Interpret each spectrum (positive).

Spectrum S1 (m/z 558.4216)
59.050[100] (C3H7O+)
117.091[26] (C6H13O2+)
74.097[11]
57.034[7] (C3H5O+)
175.133[6] (C9H19O3+)
99.081[2]
218.792[2]
115.076[2]
Identity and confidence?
[M+NH4]+ of C27H56O10, probably PPG (9), CC(O)COC(C)COC(C)COC(C)COC(C)COC(C)COC(C)COC(C)COC(C)CO. (p = 0.86). Retention 462 s.
Chance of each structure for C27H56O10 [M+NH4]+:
  PPG (9), CC(O)COC(C)COC(C)COC(C)COC(C)COC(C)COC(C)COC(C)COC(C)CO, p=86%
  something else, p=14%

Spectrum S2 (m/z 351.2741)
59.050[100] (C3H7O+)
74.097[10]
117.092[9] (C6H13O2+)
57.034[5] (C3H5O+)
119.086[4] (C9H11+)
269.154[4]
159.116[4]
177.092[4]
78.940[4]
131.086[4]
Annotation?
Likely formula C18H38O6 ([M+H]+, ion C18H39O6+). (p = 0.72). Retention 467 s.
Chance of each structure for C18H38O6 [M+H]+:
  CCCOC(C)COC(C)COC(C)COC(C)COC(C)CO, p=14%
  CC(O)COC(C)COCCCCCCOCC(C)OCC(C)O, p=6%
  something else, p=80%

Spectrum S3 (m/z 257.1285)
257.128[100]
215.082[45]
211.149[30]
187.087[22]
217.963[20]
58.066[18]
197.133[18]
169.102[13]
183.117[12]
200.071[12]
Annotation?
Neutral losses: C3H6 to 215.082. Fragments with one fitting formula: 169.102 C13H13+. Retention 495 s.

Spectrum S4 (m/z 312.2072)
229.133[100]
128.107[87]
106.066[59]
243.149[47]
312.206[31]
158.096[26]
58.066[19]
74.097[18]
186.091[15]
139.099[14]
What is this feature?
Fragments with one fitting formula: 128.107 C7H14NO+, 106.066 C7H8N+, 74.097 C4H12N+, 58.066 C3H8N+. Retention 499 s.

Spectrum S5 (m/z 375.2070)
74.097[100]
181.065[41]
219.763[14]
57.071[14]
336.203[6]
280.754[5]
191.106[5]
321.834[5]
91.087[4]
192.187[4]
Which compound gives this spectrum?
Candidate ion formulas, none certain: C24H27N2O2+ (59% of fragment height). If right, neutral C24H26N2O2, [M+H]+. Assuming C24H27N2O2+: fragment formulas: 181.065 C13H9O+, 91.087 C3H11N2O+, 74.097 C4H12N+, 57.071 C4H9+. Retention 526 s.

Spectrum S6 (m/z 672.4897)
59.050[100] (C3H7O+)
216.929[31]
74.097[27]
117.092[19] (C6H13O2+)
115.076[13] (C6H11O2+)
57.034[10] (C3H5O+)
303.323[9]
183.163[7]
105.071[5] (C8H9+)
387.932[4]
Which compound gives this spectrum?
Tentative composition C33H70NO12+. Likely class: Organooxygen compounds. (p = 0.81). Retention 555 s.

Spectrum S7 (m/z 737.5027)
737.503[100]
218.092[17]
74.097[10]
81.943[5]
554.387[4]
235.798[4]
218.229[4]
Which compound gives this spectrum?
Tentative composition C36H74NaO13+. This ion alone may not settle the call. Retention 567 s.

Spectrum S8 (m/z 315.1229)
149.060[100] (C9H9O2+ from *CCOC(=O)c1ccccc1)
105.034[30] (C7H5O+ benzoyl)
269.191[14]
199.149[13] (C15H19+)
297.186[8]
286.971[8]
197.133[7] (C15H17+)
107.086[6] (C8H11+)
303.323[6]
213.128[6] (C15H17O+)
Annotation?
[M+H]+ of C18H18O5, probably Diethylene glycol dibenzoate, O=C(OCCOCCOC(=O)c1ccccc1)c1ccccc1. (p = 0.75). Retention 574 s.
Chance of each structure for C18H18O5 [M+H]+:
  Diethylene glycol dibenzoate, O=C(OCCOCCOC(=O)c1ccccc1)c1ccccc1, p=75%
  something else, p=25%

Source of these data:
Source given for the study: environmental samples
MS platform: Q Exactive HF
Preparation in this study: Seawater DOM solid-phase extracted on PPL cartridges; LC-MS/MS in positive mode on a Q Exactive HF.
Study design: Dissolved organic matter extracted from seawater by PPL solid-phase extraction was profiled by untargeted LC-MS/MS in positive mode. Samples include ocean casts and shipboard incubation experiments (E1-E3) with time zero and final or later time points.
Material: seawater dissolved organic matter
Method: LC-MS/MS positive mode, Q Exactive HF
Extract: PPL solid-phase extraction
Setting: ocean cast 12
Title: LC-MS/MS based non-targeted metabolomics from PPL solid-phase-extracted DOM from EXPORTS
